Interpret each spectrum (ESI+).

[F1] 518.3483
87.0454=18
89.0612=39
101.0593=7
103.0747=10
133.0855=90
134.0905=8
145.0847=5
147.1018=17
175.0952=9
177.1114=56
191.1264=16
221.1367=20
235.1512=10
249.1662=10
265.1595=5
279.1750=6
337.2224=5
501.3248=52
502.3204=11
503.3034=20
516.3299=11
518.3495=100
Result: Mass differences fit NH3 to 501.3248. Candidate ion formulas, none certain: C30H48NO6+ (score 0.72, explains 91%). Top candidate: [M+NH4]+ of C30H44O6. Under C30H48NO6+: assigned ions: 502.3204 C29H44NO6+, 501.3248 C30H45O6+, 279.1750 C20H23O+, 265.1595 C19H21O+, 235.1512 C11H23O5+, 191.1264 C9H19O4+, 175.0952 C8H15O4+, 147.1018 C7H15O3+, 145.0847 C7H13O3+, 103.0747 C5H11O2+, 101.0593 C5H9O2+, 87.0454 C4H7O2+. RT = 0.6 min

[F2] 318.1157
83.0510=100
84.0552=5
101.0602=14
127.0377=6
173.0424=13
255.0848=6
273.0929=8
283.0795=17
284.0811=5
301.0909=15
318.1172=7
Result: Mass differences fit NH3 to 301.0909, H2O + NH3 to 283.0795. RT = 0.5 min

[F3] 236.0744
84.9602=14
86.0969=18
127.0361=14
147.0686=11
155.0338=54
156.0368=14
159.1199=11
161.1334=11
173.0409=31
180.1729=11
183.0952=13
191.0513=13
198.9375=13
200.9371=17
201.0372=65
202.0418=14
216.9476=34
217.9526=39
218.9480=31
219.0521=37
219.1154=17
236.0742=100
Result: Ion formula C8H14NO7+; adduct and structure open. A better scan would help confirm this. RT = 0.5 min

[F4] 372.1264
89.0606=10 [C4H9O2+]
105.0340=100 [C7H5O+]
106.0372=9
107.0493=7 [C7H7O+]
127.0391=15 [C6H7O3+]
133.0852=10 [C6H13O3+]
145.0500=5 [C6H9O4+]
155.0325=14 [C7H7O4+]
159.0643=53 [C7H11O4+]
160.0688=4
169.0484=16 [C8H9O4+]
173.0429=15 [C7H9O5+]
177.1107=9 [C8H17O4+]
187.0584=16 [C8H11O5+]
201.0391=10 [C8H9O6+]
215.0539=20 [C9H11O6+]
233.0645=5 [C9H13O7+]
337.0899=35 [C16H17O8+ (H2O + NH3 lost)]
338.0927=8
355.2323=11
Result: Best ion formula, uncertain: C16H22NO9+. A better scan would help confirm this. RT = 0.6 min

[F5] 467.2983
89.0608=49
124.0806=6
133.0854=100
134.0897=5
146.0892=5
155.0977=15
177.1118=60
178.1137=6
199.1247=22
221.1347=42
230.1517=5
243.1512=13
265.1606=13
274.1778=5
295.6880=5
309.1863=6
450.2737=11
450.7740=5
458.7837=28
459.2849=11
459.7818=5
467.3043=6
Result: Mass differences fit NH3 to 450.2737. By mass alone: 89.0608 C4H9O2+. Commonly read as 89.0608 (polyethylene glycol unit), though other structures fit. RT = 0.6 min

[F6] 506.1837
87.0455=13 [C4H7O2+]
89.0603=8 [C4H9O2+]
115.0393=18 [C5H7O3+]
131.0694=6 [C6H11O3+]
133.0496=45 [C5H9O4+]
133.0861=18 [C6H13O3+]
150.0721=7
175.0963=10 [C8H15O4+]
177.0531=43 [C10H9O3+]
177.1090=14
195.0643=100 [C10H11O4+]
195.1026=5 [C11H15O3+]
196.0675=15
207.1203=5 [C9H19O5+]
237.0721=5
295.0992=5
309.0958=10 [C15H17O7+]
312.1257=10
487.2738=10
489.2867=7
504.3016=13
506.1869=6 [precursor]
Result: C21H32NO13+; most likely C21H28O13 as [M+NH4]+. No structure assigned. RT = 0.5 min

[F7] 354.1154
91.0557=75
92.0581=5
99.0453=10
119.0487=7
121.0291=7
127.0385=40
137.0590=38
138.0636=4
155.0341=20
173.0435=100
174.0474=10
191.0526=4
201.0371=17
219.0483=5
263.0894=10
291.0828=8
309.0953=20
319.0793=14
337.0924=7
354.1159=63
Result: Mass differences fit H2O + NH3 to 319.0793, CH3NO to 309.0953. Candidate ion formulas, none certain: C14H21NNaO8+ (score 0.31, explains 100%); C16H20NO8+ (score 0.27, explains 95%). RT = 0.4 min

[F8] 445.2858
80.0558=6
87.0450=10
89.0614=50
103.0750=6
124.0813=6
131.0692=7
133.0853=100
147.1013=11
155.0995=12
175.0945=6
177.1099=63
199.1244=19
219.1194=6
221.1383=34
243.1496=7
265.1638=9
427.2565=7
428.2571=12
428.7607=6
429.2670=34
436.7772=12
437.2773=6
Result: Mass differences fit NH3 to 428.2571. By mass alone: 89.0614 C4H9O2+, 87.0450 C4H7O2+. Commonly read as 89.0614 (polyethylene glycol unit), though other structures fit. Candidate ion formulas, none certain: C22H42N2O5P+ (score 0.08, explains 80%). RT = 0.6 min

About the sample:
Source given for the study: eudicotyledons
Mass spectrometer: Maxis II q-TOF
Preparation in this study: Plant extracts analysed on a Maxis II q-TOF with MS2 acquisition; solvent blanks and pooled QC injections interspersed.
Material: main branch
Study: Various plant parts
Repository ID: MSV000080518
